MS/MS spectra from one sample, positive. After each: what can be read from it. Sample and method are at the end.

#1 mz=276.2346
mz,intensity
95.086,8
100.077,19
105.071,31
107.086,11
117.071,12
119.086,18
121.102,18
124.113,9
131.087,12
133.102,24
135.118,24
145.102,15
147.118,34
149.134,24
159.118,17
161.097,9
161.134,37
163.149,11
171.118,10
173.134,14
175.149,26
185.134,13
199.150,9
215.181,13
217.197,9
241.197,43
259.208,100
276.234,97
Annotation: A weak lead: FA 18:4 amide, C18H29NO, [M+H]+. RT 1150 s.
Fragment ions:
95.086 C7H11+
100.077 C5H10NO+
105.071 C8H9+
107.086 C8H11+
117.071 C9H9+
119.086 C9H11+
121.102 C9H13+
124.113 C8H14N+
131.087 C10H11+
133.102 C10H13+
135.118 C10H15+
145.102 C11H13+
147.118 C11H15+
149.134 C11H17+
159.118 C12H15+
161.097 C11H13O+
161.134 C12H17+
163.149 C12H19+
173.134 C13H17+
175.149 C13H19+
199.150 C15H19+
215.181 C16H23+
217.197 C16H25+
241.197 C18H25+
259.208 C18H27O+
276.234 C18H30NO+ precursor

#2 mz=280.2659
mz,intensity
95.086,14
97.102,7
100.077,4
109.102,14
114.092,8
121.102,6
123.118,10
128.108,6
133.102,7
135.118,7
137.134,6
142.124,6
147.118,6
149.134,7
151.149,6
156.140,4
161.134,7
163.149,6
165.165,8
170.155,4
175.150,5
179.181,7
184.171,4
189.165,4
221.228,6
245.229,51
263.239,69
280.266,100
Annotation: Likely the lipid FA 18:2 amide (C18H33NO, [M+H]+). RT 1131 s.
Fragment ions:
95.086 C7H11+
97.102 C7H13+
100.077 C5H10NO+
109.102 C8H13+
114.092 C6H12NO+
121.102 C9H13+
123.118 C9H15+
128.108 C7H14NO+
133.102 C10H13+
135.118 C10H15+
137.134 C10H17+
142.124 C8H16NO+
147.118 C11H15+
149.134 C11H17+
151.149 C11H19+
156.140 C9H18NO+
163.149 C12H19+
165.165 C12H21+
170.155 C10H20NO+
179.181 C13H23+
184.171 C11H22NO+
221.228 C16H29+
245.229 C18H29+
263.239 C18H31O+
280.266 C18H34NO+ precursor

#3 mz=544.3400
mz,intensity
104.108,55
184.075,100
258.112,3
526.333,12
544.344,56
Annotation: Tentative formulas, best first: C26H52NNaO7P+, score 0.74; C28H47N3NaO6+, score 0.26. The first would be C26H52NO7P as [M+Na]+. Assuming C26H52NNaO7P+: fragment formulas: 526.333 C26H50NNaO6P+, 104.108 C5H14NO+. RT 1156 s.

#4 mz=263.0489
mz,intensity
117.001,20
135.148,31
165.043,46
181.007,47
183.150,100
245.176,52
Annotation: Best ion formula, uncertain: C13H12O4P+. This scan alone may not settle the call. RT 1115 s.

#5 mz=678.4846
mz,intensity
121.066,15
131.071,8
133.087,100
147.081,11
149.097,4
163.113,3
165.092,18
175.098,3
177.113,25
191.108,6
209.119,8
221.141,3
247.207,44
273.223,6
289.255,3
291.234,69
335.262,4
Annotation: Tentatively CCCCCCCCCc1ccc(OCCOCCOCCOCCOCCOCCOCCOCCOCCOCCO)cc1 or a related isomer (C35H64O11, [M+NH4]+). Class: Phenol ethers. RT 1199 s.
Structure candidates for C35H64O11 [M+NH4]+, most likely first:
CCCCCCCCCc1ccc(OCCOCCOCCOCCOCCOCCOCCOCCOCCOCCO)cc1 (0.34)
CC(C)CC(C)CC(C)c1ccc(OCCOCCOCCOCCOCCOCCOCCOCCOCCOCCO)cc1 (0.06)
CCC(C)CCC(CC)c1ccc(OCCOCCOCCOCCOCCOCCOCCOCCOCCOCCO)cc1 (0.06)
CCCCCCC(C)(C)c1ccc(OCCOCCOCCOCCOCCOCCOCCOCCOCCOCCO)cc1 (0.04)
CC(C)CCCCCCc1ccc(OCCOCCOCCOCCOCCOCCOCCOCCOCCOCCO)cc1 (0.03)
none of these (0.47)
Fragment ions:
121.066 C8H9O+
131.071 C6H11O3+
133.087 C6H13O3+
147.081 C10H11O+
149.097 C10H13O+
165.092 C10H13O2+
177.113 C8H17O4+
191.108 C12H15O2+
209.119 C12H17O3+
247.207 C17H27O+
273.223 C19H29O+
291.234 C19H31O2+

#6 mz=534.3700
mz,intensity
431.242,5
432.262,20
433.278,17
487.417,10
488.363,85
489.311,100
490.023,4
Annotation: Tentative formulas, best first: C27H52NO9+, score 0.28. Mass differences fit C2H7N to 489.311, CH2O2 to 488.363. RT 1206 s.

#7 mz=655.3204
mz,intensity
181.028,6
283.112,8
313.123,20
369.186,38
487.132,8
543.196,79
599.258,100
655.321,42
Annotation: Tentative formulas, best first: C33H53O9P2+, score 0.14. Mass differences fit C4H8 to 599.258. RT 1210 s.

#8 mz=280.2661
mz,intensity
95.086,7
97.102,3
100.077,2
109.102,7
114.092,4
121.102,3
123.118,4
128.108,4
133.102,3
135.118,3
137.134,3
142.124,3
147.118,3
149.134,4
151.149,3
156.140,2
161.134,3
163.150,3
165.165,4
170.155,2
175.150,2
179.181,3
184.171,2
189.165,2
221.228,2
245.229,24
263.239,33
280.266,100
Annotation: A weak lead: FA 18:2 amide, C18H33NO, [M+H]+. RT 1194 s.
Fragment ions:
95.086 C7H11+
97.102 C7H13+
100.077 C5H10NO+
109.102 C8H13+
114.092 C6H12NO+
121.102 C9H13+
123.118 C9H15+
128.108 C7H14NO+
133.102 C10H13+
135.118 C10H15+
137.134 C10H17+
142.124 C8H16NO+
147.118 C11H15+
149.134 C11H17+
151.149 C11H19+
156.140 C9H18NO+
163.150 C12H19+
165.165 C12H21+
170.155 C10H20NO+
179.181 C13H23+
184.171 C11H22NO+
221.228 C16H29+
245.229 C18H29+
263.239 C18H31O+
280.266 C18H34NO+ precursor

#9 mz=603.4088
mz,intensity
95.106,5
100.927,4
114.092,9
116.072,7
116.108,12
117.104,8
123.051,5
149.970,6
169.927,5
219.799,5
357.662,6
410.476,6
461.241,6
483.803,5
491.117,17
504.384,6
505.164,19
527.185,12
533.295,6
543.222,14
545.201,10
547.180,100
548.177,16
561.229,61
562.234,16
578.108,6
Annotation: Small ions: 117.104 C5H13N2O+, 116.108 C6H14NO+, 116.072 C5H10NO2+, 114.092 C6H12NO+. RT 1151 s.

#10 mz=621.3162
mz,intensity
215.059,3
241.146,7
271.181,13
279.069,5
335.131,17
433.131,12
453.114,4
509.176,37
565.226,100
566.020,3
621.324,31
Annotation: Composition C33H51O7P2+; not identified further. This scan alone may not settle the call. Some main peaks are unassigned, so the spectrum may be mixed. RT 1149 s.

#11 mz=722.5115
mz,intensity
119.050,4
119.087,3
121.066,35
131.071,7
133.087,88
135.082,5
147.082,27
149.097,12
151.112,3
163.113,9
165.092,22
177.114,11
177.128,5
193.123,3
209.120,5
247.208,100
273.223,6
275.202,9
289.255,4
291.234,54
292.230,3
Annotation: Tentatively CCCCCCCCCc1ccc(OCCOCCOCCOCCOCCOCCOCCOCCOCCOCCOCCO)cc1 or a related isomer (C37H68O12, [M+NH4]+). Class: Phenol ethers. RT 1191 s.
Structure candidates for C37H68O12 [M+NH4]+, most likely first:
CCCCCCCCCc1ccc(OCCOCCOCCOCCOCCOCCOCCOCCOCCOCCOCCO)cc1 (0.39)
CCCCCCC(C)(C)c1ccc(OCCOCCOCCOCCOCCOCCOCCOCCOCCOCCOCCO)cc1 (0.05)
CCC(C)CCC(CC)c1ccc(OCCOCCOCCOCCOCCOCCOCCOCCOCCOCCOCCO)cc1 (0.05)
CCCCCC(C)(CC)c1ccc(OCCOCCOCCOCCOCCOCCOCCOCCOCCOCCOCCO)cc1 (0.04)
none of these (0.47)
Fragment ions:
121.066 C8H9O+
131.071 C6H11O3+
133.087 C6H13O3+
135.082 C9H11O+
147.082 C10H11O+
149.097 C10H13O+
163.113 C11H15O+
165.092 C10H13O2+
177.114 C8H17O4+
177.128 C12H17O+
209.120 C12H17O3+
247.208 C17H27O+
273.223 C19H29O+
275.202 C18H27O2+
291.234 C19H31O2+

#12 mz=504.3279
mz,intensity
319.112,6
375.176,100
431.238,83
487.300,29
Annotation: Best ion formula, uncertain: C29H47NO4P+. RT 1162 s.
Structure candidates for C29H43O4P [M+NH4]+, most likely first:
CC(C)(C)c1cc2c(c(C(C)(C)C)c1)OP(=O)(O)Oc1c(cc(C(C)(C)C)cc1C(C)(C)C)C2 (0.47)
none of these (0.53)
Fragment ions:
319.112 C17H20O4P+
375.176 C21H28O4P+
431.238 C25H36O4P+
487.300 C29H44O4P+

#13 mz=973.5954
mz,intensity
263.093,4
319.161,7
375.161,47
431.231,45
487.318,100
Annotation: Ion C58H87O8P2+, likely [2M+H]+ of C29H43O4P; structure open. Another ion of the same compound would help confirm this. RT 1184 s.
Fragment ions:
319.161 C15H29O3P2+
375.161 C24H23O4+

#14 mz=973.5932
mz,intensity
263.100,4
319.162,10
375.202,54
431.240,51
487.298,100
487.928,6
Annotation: Ion C58H87O8P2+, likely [2M+H]+ of C29H43O4P; structure open. Another ion of the same compound would help confirm this. RT 1114 s.
Fragment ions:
431.240 C32H31O+
487.298 C22H49O7P2+

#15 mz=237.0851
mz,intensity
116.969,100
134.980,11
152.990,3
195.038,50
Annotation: Probably not a sample metabolite as such: calcium adduct ion, CaC8H21O3S+. RT 1174 s.

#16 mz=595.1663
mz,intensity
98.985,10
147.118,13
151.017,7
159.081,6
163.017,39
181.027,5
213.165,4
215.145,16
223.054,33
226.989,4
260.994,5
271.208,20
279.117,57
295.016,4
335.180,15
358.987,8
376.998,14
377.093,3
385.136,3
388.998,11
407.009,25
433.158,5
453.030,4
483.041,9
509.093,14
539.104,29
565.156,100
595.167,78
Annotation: Mass differences fit CH2O to 565.156, C4H8 to 539.104. Small ions: 147.118 C11H15+. RT 1136 s.

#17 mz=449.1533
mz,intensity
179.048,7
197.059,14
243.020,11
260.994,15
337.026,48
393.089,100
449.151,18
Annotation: Tentative formulas, best first: C19H31O8P2+, score 0.32; C24H27NaO5P+, score 0.08. Mass differences fit C4H8 to 393.089. RT 1202 s.

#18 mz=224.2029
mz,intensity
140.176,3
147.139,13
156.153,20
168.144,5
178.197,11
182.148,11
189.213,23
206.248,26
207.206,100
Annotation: Best ion formula, uncertain: C14H26NO+. Some main peaks are unassigned, so the spectrum may be mixed. RT 1133 s.

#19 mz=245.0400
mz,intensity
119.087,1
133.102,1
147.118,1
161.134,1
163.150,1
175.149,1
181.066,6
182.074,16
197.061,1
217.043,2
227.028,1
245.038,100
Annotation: Unknown. RT 1134 s.

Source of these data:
Species: Mus musculus
Mass spectrometer: LTQ Orbitrap Velos
Preparation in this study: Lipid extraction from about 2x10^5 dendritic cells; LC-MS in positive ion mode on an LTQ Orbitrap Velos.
Material: dendritic cells
Method: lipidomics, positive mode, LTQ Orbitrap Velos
Time: 12 h
Treatment: mock inoculum
Project: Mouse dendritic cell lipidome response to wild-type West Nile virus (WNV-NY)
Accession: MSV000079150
